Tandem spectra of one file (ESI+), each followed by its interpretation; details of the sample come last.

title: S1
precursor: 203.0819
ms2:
  185.072: 1.000  # C11H9N2O+ (H2O lost)
  203.081: 0.249  # C11H11N2O2+ precursor
  184.062: 0.124
  186.074: 0.097
  77.038: 0.092  # C6H5+ phenyl
  162.975: 0.086
  82.028: 0.081  # C4H4NO+
  155.060: 0.069  # C10H7N2+ (CH4O2 lost)
  145.039: 0.066  # C8H5N2O+ (C3H6O lost)
  146.058: 0.065
  140.049: 0.061  # C10H6N+ (CH5NO2 lost)
  156.069: 0.059
  154.156: 0.058
  167.062: 0.052
  175.088: 0.050
  84.079: 0.045
  130.032: 0.045
  113.042: 0.043
  120.045: 0.043  # C7H6NO+ (C4H5NO lost)
  144.991: 0.040
  130.041: 0.039
  84.958: 0.036
Call: [M+H]+ of C11H10N2O2, probably Vasicinone, O=c1c2ccccc2nc2n1CCC2O. Likely class: Diazanaphthalenes. A better scan would help confirm this. (p = 0.83). Eluted at 812 s.
Candidates for C11H10N2O2 [M+H]+, with the chance of each: 83% Vasicinone, O=c1c2ccccc2nc2n1CCC2O; 17% none of these

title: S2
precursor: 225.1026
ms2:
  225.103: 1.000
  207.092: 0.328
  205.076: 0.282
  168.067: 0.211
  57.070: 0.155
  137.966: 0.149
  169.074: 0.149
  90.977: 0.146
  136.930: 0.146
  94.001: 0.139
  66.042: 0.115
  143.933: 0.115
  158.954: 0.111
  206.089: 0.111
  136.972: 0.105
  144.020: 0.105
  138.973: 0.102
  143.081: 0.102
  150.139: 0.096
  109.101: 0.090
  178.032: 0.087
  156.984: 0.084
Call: Best ion formula, uncertain: C14H13N2O+. Eluted at 818 s.

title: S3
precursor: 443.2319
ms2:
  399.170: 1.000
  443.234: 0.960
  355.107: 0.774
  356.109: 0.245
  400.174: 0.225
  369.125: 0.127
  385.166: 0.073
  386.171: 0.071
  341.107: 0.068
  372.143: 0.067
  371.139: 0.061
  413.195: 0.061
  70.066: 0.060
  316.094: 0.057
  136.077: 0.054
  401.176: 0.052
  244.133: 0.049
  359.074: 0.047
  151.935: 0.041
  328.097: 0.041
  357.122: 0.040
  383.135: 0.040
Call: The ion is C28H31N2O3+. Eluted at 829 s.

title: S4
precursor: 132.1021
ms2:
  86.096: 1.000  # C5H12N+ (CH2O2 lost)
  118.990: 0.191
  87.099: 0.169
  69.070: 0.121  # C5H9+ (CH5NO2 lost)
  84.959: 0.087
  57.056: 0.082
  62.940: 0.080
  90.902: 0.068
  105.044: 0.068
  114.951: 0.060
  81.981: 0.041
  62.982: 0.034
Call: C6H14NO2+; most likely C6H13NO2 as [M+H]+. No structure assigned. A better scan would help confirm this. (p = 0.91). Eluted at 816 s.
Candidates for C6H13NO2 [M+H]+, with the chance of each: 30% Norleucine, CCCCC(N)C(=O)O; 9% Leucine, CC(C)CC(N)C(=O)O; 61% none of these

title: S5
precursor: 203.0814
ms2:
  185.071: 1.000  # C11H9N2O+ (H2O lost)
  203.081: 0.406  # C11H11N2O2+ precursor
  77.038: 0.204  # C6H5+
  115.054: 0.136  # C9H7+ (C2H4N2O2 lost)
  185.091: 0.095
  106.063: 0.092
  186.073: 0.090
  130.066: 0.087
  82.029: 0.083  # C4H4NO+
  154.081: 0.073
  103.036: 0.064
  105.044: 0.055  # C6H5N2+ (C5H6O2 lost)
  105.052: 0.055
  116.002: 0.052
  157.075: 0.050
  130.027: 0.047
  131.069: 0.044
  102.036: 0.043
  104.025: 0.043
  183.055: 0.040
  84.959: 0.039
  96.999: 0.033
Call: [M+H]+ of C11H10N2O2; best candidate, uncertain: Vasicinone, O=c1c2ccccc2nc2n1CCC2O. A better scan would help confirm this. (p = 0.54). Eluted at 827 s.
Candidates for C11H10N2O2 [M+H]+, with the chance of each: 54% Vasicinone, O=c1c2ccccc2nc2n1CCC2O; 46% none of these

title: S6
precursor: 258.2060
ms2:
  86.096: 1.000  # C5H12N+
  132.102: 0.637  # C6H14NO2+
  57.069: 0.378  # C4H9+
  127.111: 0.223  # C8H15O+
  64.978: 0.189
  172.080: 0.105
  87.100: 0.088
  110.105: 0.088
  117.056: 0.079
  186.090: 0.075
  217.939: 0.073
  181.918: 0.067
  160.071: 0.062
  97.064: 0.058  # C6H9O+
  109.106: 0.049
  147.071: 0.041
  120.044: 0.039
  130.066: 0.039
  198.921: 0.036
Call: C14H28NO3+; most likely C14H27NO3 as [M+H]+. No structure assigned. A better scan would help confirm this. (p = 0.83). Eluted at 823 s.
Candidates for C14H27NO3 [M+H]+, with the chance of each: 9% Leu-C8:0, CCCCCCCC(=O)NC(CC(C)C)C(=O)O; 3% 3-methyl-2-(octanoylamino)pentanoic acid, CCCCCCCC(=O)NC(C(=O)O)C(C)CC (in silico); 88% none of these

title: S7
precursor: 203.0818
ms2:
  185.070: 1.000  # C11H9N2O+ (H2O lost)
  203.082: 0.415  # C11H11N2O2+ precursor
  82.028: 0.102  # C4H4NO+
  186.072: 0.095
  167.060: 0.079  # C11H7N2+ (2 H2O lost)
  184.063: 0.073
  140.051: 0.065
  97.064: 0.062
  117.063: 0.059
  104.050: 0.057  # C7H6N+ (C4H5NO2 lost)
  115.042: 0.057
  93.034: 0.056  # C6H5O+
  103.054: 0.055  # C8H7+
  54.035: 0.052
  93.053: 0.052
  76.029: 0.050
  143.073: 0.050
  133.075: 0.049
  158.076: 0.046
  162.975: 0.046
  157.086: 0.045
  84.044: 0.040  # C4H6NO+
Call: [M+H]+ of C11H10N2O2; best candidate, uncertain: Vasicinone, O=c1c2ccccc2nc2n1CCC2O. (p = 0.58). Eluted at 826 s.
Candidates for C11H10N2O2 [M+H]+, with the chance of each: 58% Vasicinone, O=c1c2ccccc2nc2n1CCC2O; 42% none of these

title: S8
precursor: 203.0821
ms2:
  185.072: 1.000  # C11H9N2O+ (H2O lost)
  203.082: 0.320  # C11H11N2O2+ precursor
  128.049: 0.162  # C9H6N+ (C2H5NO2 lost)
  130.042: 0.103  # C9H6O+•
  186.076: 0.089
  130.068: 0.073
  92.047: 0.063
  91.054: 0.049  # C7H7+
  168.070: 0.049
  84.962: 0.044
  116.988: 0.043
  158.060: 0.043  # C10H8NO+ (CH3NO lost)
  148.057: 0.040
  162.975: 0.038
  83.031: 0.032
  65.037: 0.029
  138.964: 0.025
  185.900: 0.021
Call: [M+H]+ of C11H10N2O2, probably Vasicinone, O=c1c2ccccc2nc2n1CCC2O. Likely class: Diazanaphthalenes. A better scan would help confirm this. (p = 0.83). Eluted at 813 s.
Candidates for C11H10N2O2 [M+H]+, with the chance of each: 83% Vasicinone, O=c1c2ccccc2nc2n1CCC2O; 17% none of these

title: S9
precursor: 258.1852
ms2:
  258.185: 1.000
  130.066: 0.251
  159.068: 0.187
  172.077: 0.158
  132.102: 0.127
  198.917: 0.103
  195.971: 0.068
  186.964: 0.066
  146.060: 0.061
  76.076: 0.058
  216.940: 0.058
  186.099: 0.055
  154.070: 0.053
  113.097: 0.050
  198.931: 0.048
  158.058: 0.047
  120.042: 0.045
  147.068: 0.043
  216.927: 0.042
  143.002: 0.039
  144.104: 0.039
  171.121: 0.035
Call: C17H24NO+; most likely C17H23NO as [M+H]+. No structure assigned. Eluted at 827 s.

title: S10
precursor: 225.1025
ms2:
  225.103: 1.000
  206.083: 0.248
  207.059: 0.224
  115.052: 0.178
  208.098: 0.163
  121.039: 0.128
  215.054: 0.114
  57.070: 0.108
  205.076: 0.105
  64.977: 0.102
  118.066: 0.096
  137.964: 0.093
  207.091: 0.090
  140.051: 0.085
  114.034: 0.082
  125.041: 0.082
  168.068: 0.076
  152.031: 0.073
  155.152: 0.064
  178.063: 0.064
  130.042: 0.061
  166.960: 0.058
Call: The ion is C14H13N2O+. A better scan would help confirm this. Eluted at 820 s.

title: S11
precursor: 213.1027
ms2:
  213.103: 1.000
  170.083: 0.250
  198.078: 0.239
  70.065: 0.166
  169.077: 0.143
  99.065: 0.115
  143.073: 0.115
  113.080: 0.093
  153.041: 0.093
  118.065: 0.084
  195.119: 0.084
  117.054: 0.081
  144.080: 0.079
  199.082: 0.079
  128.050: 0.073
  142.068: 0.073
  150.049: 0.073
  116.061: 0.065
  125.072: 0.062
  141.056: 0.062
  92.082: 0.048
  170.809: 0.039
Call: C13H13N2O+; most likely C13H12N2O as [M+H]+. No structure assigned. Eluted at 828 s.

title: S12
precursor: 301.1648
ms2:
  113.059: 1.000  # C6H9O2+
  55.018: 0.822  # C3H3O+
  87.041: 0.144
  119.087: 0.117
  196.074: 0.117
  223.094: 0.104
  73.029: 0.101  # C3H5O2+
  82.012: 0.089
  149.098: 0.080
  70.063: 0.077
  144.044: 0.049
  256.172: 0.049
  301.161: 0.046
Call: C15H25O6+; most likely C15H24O6 as [M+H]+. No structure assigned. A better scan would help confirm this. (p = 0.78). Eluted at 822 s.
Candidates for C15H24O6 [M+H]+, with the chance of each: 27% 2-[2-(2-prop-2-enoyloxypropoxy)propoxy]propyl prop-2-enoate, C=CC(=O)OCC(C)OCC(C)OCC(C)OC(=O)C=C; 9% C=CC(=O)OCC(C)OCC(C)OC(C)COC(=O)C=C; 8% C=CC(=O)OC(C)COCC(C)OCC(C)OC(=O)C=C; 3% 3-[3-(3-prop-2-enoyloxypropoxy)propoxy]propyl prop-2-enoate, C=CC(=O)OCCCOCCCOCCCOC(=O)C=C; 53% none of these

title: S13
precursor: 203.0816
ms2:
  185.072: 1.000  # C11H9N2O+ (H2O lost)
  203.081: 0.389  # C11H11N2O2+ precursor
  130.041: 0.112  # C9H6O+•
  167.062: 0.083
  184.062: 0.079
  105.043: 0.077
  140.050: 0.068  # C10H6N+ (CH5NO2 lost)
  155.070: 0.068
  130.069: 0.066
  157.057: 0.063
  97.993: 0.058
  51.022: 0.057  # C4H3+
  88.995: 0.057
  186.075: 0.057
  155.059: 0.055
  158.061: 0.055
  78.041: 0.050
  119.061: 0.050  # C7H7N2+ (C4H4O2 lost)
  143.073: 0.050
  77.039: 0.049  # C6H5+
  103.063: 0.046
  90.035: 0.043  # C6H4N+
Call: [M+H]+ of C11H10N2O2; best candidate, uncertain: Vasicinone, O=c1c2ccccc2nc2n1CCC2O. Likely class: Diazanaphthalenes. (p = 0.58). Eluted at 813 s.
Candidates for C11H10N2O2 [M+H]+, with the chance of each: 58% Vasicinone, O=c1c2ccccc2nc2n1CCC2O; 42% none of these

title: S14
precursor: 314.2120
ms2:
  296.202: 1.000  # C20H26NO+ (H2O lost)
  72.080: 0.533  # C4H10N+
  314.213: 0.402  # C20H28NO2+ precursor
  297.206: 0.323
  159.067: 0.207  # C10H9NO+•
  196.077: 0.201
  210.090: 0.186
  197.082: 0.158
  160.076: 0.130  # C10H10NO+
  160.067: 0.115
  172.073: 0.114
  130.067: 0.092
  154.067: 0.092
  224.107: 0.090
  167.061: 0.086
  296.333: 0.086
  155.069: 0.080
  146.058: 0.074
  208.070: 0.073
  217.892: 0.071
  105.044: 0.068
  189.074: 0.068
Call: C20H28NO2+; most likely C20H27NO2 as [M+H]+. No structure assigned. A better scan would help confirm this. (p = 0.74). Eluted at 824 s.
Candidates for C20H27NO2 [M+H]+, with the chance of each: 20% Oxilorphan, Oc1ccc2c(c1)C13CCCCC1(O)C(C2)N(CC1CC1)CC3; 10% 3-(3-hydroxyundec-4-enyl)-1H-quinolin-4-one, CCCCCCC=CC(O)CCc1c[nH]c2ccccc2c1=O; 6% Kobusine, C=C1C2CC3C4N5CC6(C)CCCC47C6C5CC3(C1O)C7C2O; 64% none of these

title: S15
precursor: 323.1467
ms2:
  323.147: 1.000  # C15H24NaO6+ precursor
  251.126: 0.353  # C12H20NaO4+ (C3H4O2 lost)
  252.131: 0.083
  113.062: 0.065
  105.071: 0.028
  55.017: 0.023  # C3H3O+
  138.964: 0.021  # C3NaO5+
  179.113: 0.021
  211.094: 0.020  # C9H16NaO4+
  257.925: 0.020
  255.101: 0.019
  299.114: 0.019
  88.039: 0.019
  209.077: 0.019
  104.053: 0.018
  142.938: 0.017
  93.071: 0.016
  146.025: 0.016
  262.895: 0.015
  126.037: 0.013
  250.945: 0.013
  260.011: 0.013
Call: Best ion formula, uncertain: C15H24NaO6+. (p = 0.58). Eluted at 822 s.
Candidates for C15H24O6 [M+Na]+, with the chance of each: 30% 2-[2-(2-prop-2-enoyloxypropoxy)propoxy]propyl prop-2-enoate, C=CC(=O)OCC(C)OCC(C)OCC(C)OC(=O)C=C; 16% C=CC(=O)OC(C)COCC(C)OCC(C)OC(=O)C=C; 6% C=CC(=O)OCCOCC(C)(C)COCCOC(=O)C=C; 48% none of these

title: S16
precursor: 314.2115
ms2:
  296.202: 1.000  # C20H26NO+ (H2O lost)
  314.213: 0.916  # C20H28NO2+ precursor
  159.068: 0.428  # C10H9NO+•
  297.206: 0.322
  160.078: 0.188
  210.095: 0.168
  172.075: 0.164  # C11H10NO+
  296.332: 0.164
  184.076: 0.148  # C12H10NO+
  183.066: 0.146
  72.079: 0.143
  224.110: 0.143
  130.065: 0.133  # C9H8N+
  196.077: 0.133
  154.066: 0.118  # C11H8N+
  173.079: 0.111
  105.034: 0.105  # C7H5O+
  145.057: 0.103
  198.094: 0.102
  188.071: 0.097  # C11H10NO2+
  56.049: 0.084  # C3H6N+
  81.069: 0.078  # C6H9+
Call: C20H28NO2+; most likely C20H27NO2 as [M+H]+. No structure assigned. A better scan would help confirm this. (p = 0.74). Eluted at 823 s.
Candidates for C20H27NO2 [M+H]+, with the chance of each: 20% Oxilorphan, Oc1ccc2c(c1)C13CCCCC1(O)C(C2)N(CC1CC1)CC3; 10% 3-(3-hydroxyundec-4-enyl)-1H-quinolin-4-one, CCCCCCC=CC(O)CCc1c[nH]c2ccccc2c1=O; 6% Kobusine, C=C1C2CC3C4N5CC6(C)CCCC47C6C5CC3(C1O)C7C2O; 64% none of these

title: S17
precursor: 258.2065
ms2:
  86.096: 1.000  # C5H12N+
  132.103: 0.587  # C6H14NO2+
  57.068: 0.269
  175.067: 0.081
  127.109: 0.068
  113.058: 0.066
  118.018: 0.066
  158.060: 0.064
  95.060: 0.062
  133.103: 0.062
  164.044: 0.062
  109.101: 0.059  # C8H13+
  160.912: 0.053
  98.062: 0.051
  212.202: 0.051  # C13H26NO+ (CH2O2 lost)
  159.038: 0.049
  181.920: 0.049
  217.939: 0.042
  85.063: 0.036
  131.960: 0.034
Call: C14H28NO3+; most likely C14H27NO3 as [M+H]+. No structure assigned. Likely class: Carboxylic acids and derivatives. A better scan would help confirm this. (p = 0.83). Eluted at 822 s.
Candidates for C14H27NO3 [M+H]+, with the chance of each: 9% Leu-C8:0, CCCCCCCC(=O)NC(CC(C)C)C(=O)O; 3% 3-methyl-2-(octanoylamino)pentanoic acid, CCCCCCCC(=O)NC(C(=O)O)C(C)CC (in silico); 88% none of these

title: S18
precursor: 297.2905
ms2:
  72.080: 1.000  # C4H10N+
  280.265: 0.794
  85.067: 0.132
  71.085: 0.100  # C5H11+
  226.133: 0.097
  67.054: 0.088  # C5H7+
  181.078: 0.086
  79.056: 0.079
  69.070: 0.074  # C5H9+
  112.077: 0.072
  121.102: 0.072  # C9H13+
  214.932: 0.065
  197.157: 0.062
  121.999: 0.058
  139.109: 0.058
  95.054: 0.056
  182.155: 0.056  # C11H20NO+
  119.086: 0.053  # C9H11+
  221.090: 0.051
  280.289: 0.044
  172.862: 0.032
  280.132: 0.032
Call: C18H37N2O+; most likely C18H36N2O as [M+H]+. No structure assigned. (p = 0.87). Eluted at 829 s.

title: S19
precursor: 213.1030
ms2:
  213.103: 1.000  # C13H13N2O+ precursor
  198.080: 0.458  # C12H10N2O+•
  169.076: 0.349  # C11H9N2+ (C2H4O lost)
  170.087: 0.225
  152.079: 0.204
  142.065: 0.185  # C10H8N+ (C3H5NO lost)
  145.065: 0.153  # C10H9O+ (C3H4N2 lost)
  172.171: 0.142
  109.103: 0.116
  153.040: 0.105
  144.080: 0.091
  115.057: 0.073
  168.068: 0.065  # C11H8N2+•
  170.008: 0.062
  200.157: 0.062
  131.932: 0.051
Call: C13H13N2O+; most likely C13H12N2O as [M+H]+. No structure assigned. (p = 0.88). Eluted at 827 s.
Candidates for C13H12N2O [M+H]+, with the chance of each: 29% Harmine, COc1ccc2c(c1)[nH]c1c(C)nccc12; 12% 6-Methoxyharman, COc1ccc2[nH]c3c(C)nccc3c2c1; 59% none of these

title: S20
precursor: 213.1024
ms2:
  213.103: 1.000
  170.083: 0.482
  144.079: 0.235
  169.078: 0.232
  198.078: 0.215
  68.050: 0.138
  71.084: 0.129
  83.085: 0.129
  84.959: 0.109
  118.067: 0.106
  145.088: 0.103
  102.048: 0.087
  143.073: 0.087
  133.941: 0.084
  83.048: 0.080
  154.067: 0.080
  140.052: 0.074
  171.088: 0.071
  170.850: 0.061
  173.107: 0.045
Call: The ion is C13H13N2O+. Eluted at 829 s.

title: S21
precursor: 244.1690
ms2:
  244.169: 1.000  # C16H22NO+ precursor
  159.068: 0.396  # C10H9NO+•
  120.045: 0.246  # C7H6NO+
  120.080: 0.169  # C8H10N+
  130.066: 0.148  # C9H8N+
  134.063: 0.137
  172.077: 0.134  # C11H10NO+ (C5H12 lost)
  160.071: 0.104
  152.000: 0.101
  117.057: 0.093  # C8H7N+•
  146.097: 0.085  # C10H12N+ (C6H10O lost)
  194.972: 0.085
  145.052: 0.082  # C9H7NO+•
  118.064: 0.079
  123.083: 0.060
  141.095: 0.060
  173.091: 0.060
  144.046: 0.057
  80.947: 0.052
Call: [M+H]+ of C16H21NO; a weak lead is HHQ, CCCCCCCc1cc(=O)c2ccccc2[nH]1 or something close to it. Likely class: Quinolines and derivatives. (p = 0.51). Eluted at 825 s.
Candidates for C16H21NO [M+H]+, with the chance of each: 36% HHQ, CCCCCCCc1cc(=O)c2ccccc2[nH]1; 6% 2-(5-methylhexyl)-1H-quinolin-4-one, CC(C)CCCCc1cc(=O)c2ccccc2[nH]1; 58% none of these

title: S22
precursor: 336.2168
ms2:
  136.076: 1.000  # C8H10NO+ tyrosine immonium
  182.082: 0.782  # C9H12NO3+
  165.056: 0.554
  91.054: 0.300  # C7H7+ benzyl/tropylium
  119.050: 0.201
  85.101: 0.155  # C6H13+
  57.069: 0.149  # C4H9+
  124.048: 0.124
  123.044: 0.115  # C7H7O2+
  95.050: 0.106  # C6H7O+
  137.078: 0.094
  166.059: 0.086
  120.053: 0.081
  81.071: 0.077  # C6H9+
  275.192: 0.067
  147.044: 0.063  # C9H7O2+
  183.029: 0.061
  105.043: 0.059
  163.109: 0.056
  137.008: 0.050
  96.091: 0.049
  130.062: 0.049
Call: [M+H]+ of C19H29NO4, probably C10:0 N-Acyl Tyrosine, CCCCCCCCCC(=O)NC(Cc1ccc(O)cc1)C(=O)O. Likely class: Carboxylic acids and derivatives. (p = 0.74). Eluted at 824 s.
Candidates for C19H29NO4 [M+H]+, with the chance of each: 74% C10:0 N-Acyl Tyrosine, CCCCCCCCCC(=O)NC(Cc1ccc(O)cc1)C(=O)O; 26% none of these

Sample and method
Species: Pseudomonas aeruginosa
MS platform: timsTOF Pro
Study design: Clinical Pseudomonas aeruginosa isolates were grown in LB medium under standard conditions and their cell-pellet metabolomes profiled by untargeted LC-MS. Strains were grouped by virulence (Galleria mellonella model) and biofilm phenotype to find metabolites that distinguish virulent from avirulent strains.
Run details: medium: LB medium; method: reversed-phase C18 LC-MS, ESI positive, timsTOF Pro; strain: isolate ESP046; time: grown to OD600 about 2; material: bacterial cell pellet; extract: methanol
Project: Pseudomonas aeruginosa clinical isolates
Tags: Pseudomonas aeruginosa
